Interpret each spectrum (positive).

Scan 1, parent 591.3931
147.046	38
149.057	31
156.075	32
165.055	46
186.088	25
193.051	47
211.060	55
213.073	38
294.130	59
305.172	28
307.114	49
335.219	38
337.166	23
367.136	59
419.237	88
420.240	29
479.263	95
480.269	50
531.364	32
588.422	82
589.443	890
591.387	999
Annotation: Tentative composition C32H56NaO8+. Retention 10.8 min.

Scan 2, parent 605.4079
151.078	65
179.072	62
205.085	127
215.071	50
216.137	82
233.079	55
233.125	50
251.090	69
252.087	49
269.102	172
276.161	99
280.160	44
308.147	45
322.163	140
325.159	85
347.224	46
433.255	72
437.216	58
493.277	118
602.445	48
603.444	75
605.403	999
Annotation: Tentative composition C33H58NaO8+. A better scan would help confirm this. Estimated probability 0.62. Retention 10.9 min.
Assigned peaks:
179.072: C10H11O3+
215.071: C13H11O3+
433.255: C23H38NaO6+
437.216: C21H34NaO8+
493.277: C25H42NaO8+
605.403: precursor

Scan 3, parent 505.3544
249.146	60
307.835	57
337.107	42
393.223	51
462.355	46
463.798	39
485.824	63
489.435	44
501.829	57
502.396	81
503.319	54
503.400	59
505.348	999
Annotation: Tentative composition C30H49O6+. A better scan would help confirm this. Retention 10.9 min.

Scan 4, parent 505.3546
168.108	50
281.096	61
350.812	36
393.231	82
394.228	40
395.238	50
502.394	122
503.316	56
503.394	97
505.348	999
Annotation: Tentative composition C30H49O6+. A better scan would help confirm this. Retention 10.9 min.

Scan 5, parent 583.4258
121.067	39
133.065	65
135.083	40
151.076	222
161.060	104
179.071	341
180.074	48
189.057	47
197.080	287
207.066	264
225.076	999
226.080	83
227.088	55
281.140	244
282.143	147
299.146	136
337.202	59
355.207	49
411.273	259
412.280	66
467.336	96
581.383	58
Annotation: Tentative composition C33H59O8+. This ion alone may not settle the call. Estimated probability 0.61. Retention 10.9 min.
Assigned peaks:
133.065: C9H9O+
151.076: C9H11O2+
161.060: C10H9O2+
179.071: C10H11O3+
189.057: C11H9O3+
197.080: C10H13O4+
207.066: C11H11O4+
225.076: C11H13O5+
227.088: C18H11+
281.140: C15H21O5+
337.202: C19H29O5+
411.273: C23H39O6+
467.336: C27H47O6+

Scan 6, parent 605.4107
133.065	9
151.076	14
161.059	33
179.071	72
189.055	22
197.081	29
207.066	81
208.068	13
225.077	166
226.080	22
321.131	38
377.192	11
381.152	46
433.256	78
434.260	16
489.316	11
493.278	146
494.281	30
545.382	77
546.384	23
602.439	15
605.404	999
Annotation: Tentative composition C33H58NaO8+. Estimated probability 0.67. Retention 10.9 min.
Assigned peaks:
133.065: C9H9O+
151.076: C9H11O2+
179.071: C10H11O3+
189.055: C11H9O3+
197.081: C10H13O4+
207.066: C11H11O4+
225.077: C11H13O5+
377.192: C19H30NaO6+
381.152: C17H26NaO8+
433.256: C23H38NaO6+
489.316: C27H46NaO6+
493.278: C25H42NaO8+
545.382: C31H54NaO6+
605.404: precursor

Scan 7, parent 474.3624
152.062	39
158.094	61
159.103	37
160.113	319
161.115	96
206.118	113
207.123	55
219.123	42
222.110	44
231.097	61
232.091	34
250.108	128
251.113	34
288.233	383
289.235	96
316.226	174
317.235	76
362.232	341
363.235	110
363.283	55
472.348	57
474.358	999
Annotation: Tentative composition C29H48NO4+. Class: Piperidines. Estimated probability 0.81. Retention 11.0 min.
Assigned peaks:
159.103: C8H15O3+
160.113: C11H14N+
206.118: C12H16NO2+
222.110: C12H16NO3+
250.108: C13H16NO4+
288.233: C19H30NO+
316.226: C20H30NO2+
362.232: C21H32NO4+
474.358: precursor

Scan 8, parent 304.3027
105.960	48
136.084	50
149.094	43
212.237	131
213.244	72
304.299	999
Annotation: Tentatively Benzododecinium, CCCCCCCCCCCC[N+](C)(C)Cc1ccccc1 or a related isomer (C21H38N, [M]+). Estimated probability 0.62. Retention 11.2 min.
Ranked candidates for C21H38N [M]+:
Benzododecinium, CCCCCCCCCCCC[N+](C)(C)Cc1ccccc1 (0.48)
something else (0.52)
Assigned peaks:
212.237: C14H30N+
304.299: precursor

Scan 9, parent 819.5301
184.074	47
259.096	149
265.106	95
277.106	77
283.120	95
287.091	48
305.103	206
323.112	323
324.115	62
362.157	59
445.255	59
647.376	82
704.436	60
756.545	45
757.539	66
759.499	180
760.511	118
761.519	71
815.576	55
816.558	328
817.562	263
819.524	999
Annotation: Ion C44H76NaO12+, likely [M+Na]+ of C44H76O12; structure open. Estimated probability 0.76. Retention 11.3 min.
Assigned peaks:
283.120: C14H19O6+
647.376: C34H56NaO10+
759.499: C42H72NaO10+
819.524: precursor

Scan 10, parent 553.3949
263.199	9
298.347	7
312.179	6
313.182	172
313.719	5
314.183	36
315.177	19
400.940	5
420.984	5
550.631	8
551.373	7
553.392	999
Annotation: Tentative composition C30H58NaO5S+. Estimated probability 0.67. Retention 11.5 min.
Ranked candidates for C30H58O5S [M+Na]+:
Didodecyl 3,3'-sulphinylbispropionate, CCCCCCCCCCCCOC(=O)CC[S+]([O-])CCC(=O)OCCCCCCCCCCCC (0.35)
something else (0.65)

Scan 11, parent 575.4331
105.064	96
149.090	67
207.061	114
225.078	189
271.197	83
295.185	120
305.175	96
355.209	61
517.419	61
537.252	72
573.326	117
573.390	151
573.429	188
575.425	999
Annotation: Tentative composition C33H60NaO6+. A better scan would help confirm this. Retention 11.8 min.

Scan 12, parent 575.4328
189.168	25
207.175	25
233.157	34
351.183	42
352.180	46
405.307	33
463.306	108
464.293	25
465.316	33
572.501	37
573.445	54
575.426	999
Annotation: Tentative composition C33H60NaO6+. A better scan would help confirm this. Retention 12.0 min.

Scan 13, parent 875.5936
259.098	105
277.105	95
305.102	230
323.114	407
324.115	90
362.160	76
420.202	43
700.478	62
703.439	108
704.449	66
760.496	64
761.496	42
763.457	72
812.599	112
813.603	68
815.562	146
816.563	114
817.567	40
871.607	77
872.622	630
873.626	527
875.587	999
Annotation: Tentative composition C48H84NaO12+. Estimated probability 0.57. Retention 12.1 min.
Assigned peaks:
259.098: C15H15O4+
703.439: C38H64NaO10+
763.457: C40H68NaO12+
815.562: C46H80NaO10+
875.587: precursor

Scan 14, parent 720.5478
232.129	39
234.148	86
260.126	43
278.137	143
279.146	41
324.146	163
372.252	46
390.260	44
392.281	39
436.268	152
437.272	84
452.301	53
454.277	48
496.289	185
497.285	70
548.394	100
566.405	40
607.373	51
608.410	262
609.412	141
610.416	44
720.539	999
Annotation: Tentative composition C39H77NO8P+. What was isolated is the M+2 isotope of that ion. Retention 12.2 min.

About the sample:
Organism or sample type: Cyanobacteria
Mass spectrometer: maXis
Preparation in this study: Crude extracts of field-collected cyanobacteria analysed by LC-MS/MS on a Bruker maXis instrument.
Method: maXis LC-MS/MS
Material: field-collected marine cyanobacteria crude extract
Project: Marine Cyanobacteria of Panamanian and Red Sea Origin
Tags: cyanobacteria
MassIVE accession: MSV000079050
